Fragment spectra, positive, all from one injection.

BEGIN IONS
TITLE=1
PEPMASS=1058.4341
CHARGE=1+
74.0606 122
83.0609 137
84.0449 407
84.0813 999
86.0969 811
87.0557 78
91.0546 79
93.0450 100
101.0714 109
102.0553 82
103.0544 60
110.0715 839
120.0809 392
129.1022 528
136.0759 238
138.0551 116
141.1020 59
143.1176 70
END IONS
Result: By mass alone: 120.0809 C8H10N+, 110.0715 C5H8N3+, 103.0544 C8H7+, 102.0553 C4H8NO2+, 101.0714 C4H9N2O+, 93.0450 C5H5N2+, 91.0546 C7H7+, 87.0557 C3H7N2O+, 86.0969 C5H12N+, 84.0813 C5H10N+, 84.0449 C4H6NO+, 83.0609 C4H7N2+, 74.0606 C3H8NO+. Possible markers: 120.0809 (phenylalanine immonium), 110.0715 (histidine immonium), 86.0969 (leucine or isoleucine immonium). No confident formula. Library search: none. Retention 373 s.

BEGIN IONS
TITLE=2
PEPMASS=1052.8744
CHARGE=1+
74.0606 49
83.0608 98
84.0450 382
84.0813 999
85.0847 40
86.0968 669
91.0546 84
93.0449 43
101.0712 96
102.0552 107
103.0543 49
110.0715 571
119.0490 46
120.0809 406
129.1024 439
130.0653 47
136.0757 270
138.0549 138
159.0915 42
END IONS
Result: By mass alone: 120.0809 C8H10N+, 110.0715 C5H8N3+, 102.0552 C4H8NO2+, 101.0712 C4H9N2O+, 91.0546 C7H7+, 86.0968 C5H12N+, 84.0813 C5H10N+, 84.0450 C4H6NO+, 83.0608 C4H7N2+. Possible markers: 120.0809 (phenylalanine immonium), 110.0715 (histidine immonium), 86.0968 (leucine or isoleucine immonium). No confident formula. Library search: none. Retention 373 s.

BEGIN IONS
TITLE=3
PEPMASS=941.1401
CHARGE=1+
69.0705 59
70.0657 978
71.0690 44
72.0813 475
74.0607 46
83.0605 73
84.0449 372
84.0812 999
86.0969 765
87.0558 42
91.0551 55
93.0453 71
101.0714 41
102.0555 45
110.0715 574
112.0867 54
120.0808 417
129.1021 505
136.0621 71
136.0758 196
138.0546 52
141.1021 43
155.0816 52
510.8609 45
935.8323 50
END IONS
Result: By mass alone: 136.0621 C5H6N5+, 120.0808 C8H10N+, 112.0867 C5H10N3+, 110.0715 C5H8N3+, 93.0453 C5H5N2+, 91.0551 C7H7+, 86.0969 C5H12N+, 84.0812 C5H10N+, 84.0449 C4H6NO+, 83.0605 C4H7N2+, 72.0813 C4H10N+, 70.0657 C4H8N+, 69.0705 C5H9+. Possible markers: 120.0808 (phenylalanine immonium), 110.0715 (histidine immonium), 86.0969 (leucine or isoleucine immonium). No confident formula. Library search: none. Retention 376 s.

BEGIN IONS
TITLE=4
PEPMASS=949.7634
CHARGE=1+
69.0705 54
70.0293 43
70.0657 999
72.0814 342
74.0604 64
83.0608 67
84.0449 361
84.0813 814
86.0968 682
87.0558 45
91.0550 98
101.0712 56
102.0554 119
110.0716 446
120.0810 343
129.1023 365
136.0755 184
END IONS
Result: By mass alone: 120.0810 C8H10N+, 110.0716 C5H8N3+, 102.0554 C4H8NO2+, 101.0712 C4H9N2O+, 91.0550 C7H7+, 86.0968 C5H12N+, 84.0813 C5H10N+, 84.0449 C4H6NO+, 83.0608 C4H7N2+, 74.0604 C3H8NO+, 72.0814 C4H10N+, 70.0657 C4H8N+, 69.0705 C5H9+. Possible markers: 120.0810 (phenylalanine immonium), 110.0716 (histidine immonium), 86.0968 (leucine or isoleucine immonium). No confident formula. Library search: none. Retention 376 s.

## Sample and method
Source: Mus musculus
Instrument: Q Exactive
Preparation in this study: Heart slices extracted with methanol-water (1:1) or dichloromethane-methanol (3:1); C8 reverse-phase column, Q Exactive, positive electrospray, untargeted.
Latitude and longitude as deposited: 35.19 N, 97.44 W
Material: heart slices
Method: C8 column, positive mode, Q Exactive
Extract: methanol-water (1:1)
Data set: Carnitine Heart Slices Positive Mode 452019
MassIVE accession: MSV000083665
